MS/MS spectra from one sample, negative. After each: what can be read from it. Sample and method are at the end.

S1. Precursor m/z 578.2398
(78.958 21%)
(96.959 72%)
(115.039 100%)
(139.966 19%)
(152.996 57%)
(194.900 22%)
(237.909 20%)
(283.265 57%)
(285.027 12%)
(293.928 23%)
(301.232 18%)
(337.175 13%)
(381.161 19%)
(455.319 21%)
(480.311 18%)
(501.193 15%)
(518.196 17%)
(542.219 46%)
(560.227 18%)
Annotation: Neutral losses: H2O to 560.227, 2 H2O to 542.219. No formula scored well. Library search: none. Retention 178 s. Energy setting: 25.

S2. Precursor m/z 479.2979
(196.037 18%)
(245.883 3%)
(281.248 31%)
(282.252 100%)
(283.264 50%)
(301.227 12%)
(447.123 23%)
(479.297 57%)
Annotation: Composition C23H45NO7P-; not identified further. What was isolated is the M+1 isotope of that ion. Retention 178 s. Energy setting: 25.

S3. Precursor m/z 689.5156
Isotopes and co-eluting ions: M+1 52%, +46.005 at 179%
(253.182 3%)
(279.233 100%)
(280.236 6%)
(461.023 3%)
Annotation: Ion formula probably C45H69O5-. Retention 202 s. Energy setting: 25.

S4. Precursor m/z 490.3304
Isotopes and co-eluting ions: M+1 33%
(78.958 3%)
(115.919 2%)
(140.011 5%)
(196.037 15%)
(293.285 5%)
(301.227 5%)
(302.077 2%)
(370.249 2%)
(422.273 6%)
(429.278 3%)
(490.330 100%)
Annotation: A weak lead: LPE O-20:2, C25H50NO6P, [M-H]-. Retention 206 s. Energy setting: 25.

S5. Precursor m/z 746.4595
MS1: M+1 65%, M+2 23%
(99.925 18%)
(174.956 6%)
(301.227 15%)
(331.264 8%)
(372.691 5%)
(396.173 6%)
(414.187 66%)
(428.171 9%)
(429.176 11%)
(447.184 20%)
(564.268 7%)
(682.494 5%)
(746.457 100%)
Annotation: Formula candidates: C40H64N3O10- (73% of fragment height). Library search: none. Retention 244 s. Energy setting: 25.

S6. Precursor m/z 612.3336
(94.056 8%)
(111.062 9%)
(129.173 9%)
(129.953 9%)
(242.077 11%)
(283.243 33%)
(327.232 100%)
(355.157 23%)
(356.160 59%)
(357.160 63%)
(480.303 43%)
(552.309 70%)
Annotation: Likely the lipid LPC 22:6 (C30H50NO7P, [M+HCOO]-). This scan alone may not settle the call. The spectrum may be mixed. Retention 258 s. Energy setting: 25.

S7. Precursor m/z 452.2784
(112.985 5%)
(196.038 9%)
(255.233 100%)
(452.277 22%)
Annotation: Likely the lipid LPE 16:0 (C21H44NO7P, [M-H]-). The spectrum may be mixed. Retention 270 s. Energy setting: 25.

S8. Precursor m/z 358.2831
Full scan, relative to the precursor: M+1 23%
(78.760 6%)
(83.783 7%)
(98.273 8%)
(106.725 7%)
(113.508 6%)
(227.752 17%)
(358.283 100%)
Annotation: Ion formula probably C24H37O2-. What was isolated is the M+1 isotope of that ion. Retention 272 s. Energy setting: 25.

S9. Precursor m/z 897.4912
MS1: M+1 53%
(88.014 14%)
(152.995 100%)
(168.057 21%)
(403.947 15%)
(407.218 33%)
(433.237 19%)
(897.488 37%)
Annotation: [M-H]- of C43H80O15P2; probably CCCCCC=CCC=CCCCCCCCC(=O)OCC(O)COP(=O)(O)OCC(O)COP(=O)(O)OCC(O)COC(=O)CCCCCCCC=CCCCCCC or a near isomer. Retention 296 s. Energy setting: 25.
Ranked candidates for C43H80O15P2 [M-H]-: CCCCCC=CCC=CCCCCCCCC(=O)OCC(O)COP(=O)(O)OCC(O)COP(=O)(O)OCC(O)COC(=O)CCCCCCCC=CCCCCCC: 10%; other: 90%

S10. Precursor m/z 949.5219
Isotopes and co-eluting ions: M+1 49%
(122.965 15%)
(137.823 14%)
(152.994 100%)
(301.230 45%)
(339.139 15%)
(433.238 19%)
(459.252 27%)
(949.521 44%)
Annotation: Ion C47H83O15P2-, likely [M-H]- of C47H84O15P2; structure open. Retention 323 s. Energy setting: 25.

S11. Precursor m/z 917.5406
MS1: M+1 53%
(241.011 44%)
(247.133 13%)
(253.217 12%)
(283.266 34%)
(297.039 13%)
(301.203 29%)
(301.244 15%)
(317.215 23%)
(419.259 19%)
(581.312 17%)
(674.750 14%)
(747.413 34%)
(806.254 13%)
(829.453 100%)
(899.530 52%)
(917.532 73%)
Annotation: Neutral losses: H2O to 899.530. No formula scored well. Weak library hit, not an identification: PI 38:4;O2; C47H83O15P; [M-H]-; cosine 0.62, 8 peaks. Retention 349 s. Energy setting: 25.

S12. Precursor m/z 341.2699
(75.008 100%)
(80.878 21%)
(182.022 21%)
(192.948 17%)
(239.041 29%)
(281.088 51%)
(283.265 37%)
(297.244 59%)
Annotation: Ion formula probably C20H37O4-. This ion alone may not settle the call. The spectrum may be mixed. Retention 375 s. Energy setting: 25.

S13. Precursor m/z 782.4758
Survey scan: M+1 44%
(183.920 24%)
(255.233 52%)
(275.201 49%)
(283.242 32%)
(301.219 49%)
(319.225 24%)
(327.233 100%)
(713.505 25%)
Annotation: Ion C45H69NO8P-, likely [M-H]- of C45H70NO8P; structure open. Retention 382 s. Energy setting: 25.

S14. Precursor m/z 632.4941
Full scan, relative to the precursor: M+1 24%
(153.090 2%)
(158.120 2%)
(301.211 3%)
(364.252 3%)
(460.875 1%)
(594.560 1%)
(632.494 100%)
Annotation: Ion formula probably C35H70NO6S-. This scan alone may not settle the call. Retention 437 s. Energy setting: 25.

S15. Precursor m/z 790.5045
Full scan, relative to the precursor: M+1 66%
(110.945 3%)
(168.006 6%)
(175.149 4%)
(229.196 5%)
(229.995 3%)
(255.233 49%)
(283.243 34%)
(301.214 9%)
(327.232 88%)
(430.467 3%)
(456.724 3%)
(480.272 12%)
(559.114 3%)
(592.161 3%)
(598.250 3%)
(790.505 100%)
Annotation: Ion C44H73NO9P-, likely [M-H]- of C44H74NO9P; structure open. Likely class: Glycerophospholipids. Retention 451 s. Energy setting: 25.
Ranked candidates for C44H74NO9P [M-H]-: CCC=CCC=CCC=CCC=CCC=CCC=CCCC(=O)OC(COC(=O)CCCCCCCCCCCCCCC)COP(=O)(O)OCCNC=O (in silico): 9%; CCC=CCC=CCC=CCC=CCC=CCC=CCCC(=O)OCC(COP(=O)(O)OCCNC(=O)CCCCCCCCCCCCC)OC(=O)CC: 3%; other: 88%

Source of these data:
Species: Mus musculus
MS platform: Thermo Q Exactive Plus Orbitrap
This injection: treatment: 24 h fasting, no NAC; material: liver; genotype: wild type; method: negative mode, reversed phase C18; chromatography: Reversed phase; ACQUITY UPLC CSH C18 (100 x 2.1mm,1.7um)
Data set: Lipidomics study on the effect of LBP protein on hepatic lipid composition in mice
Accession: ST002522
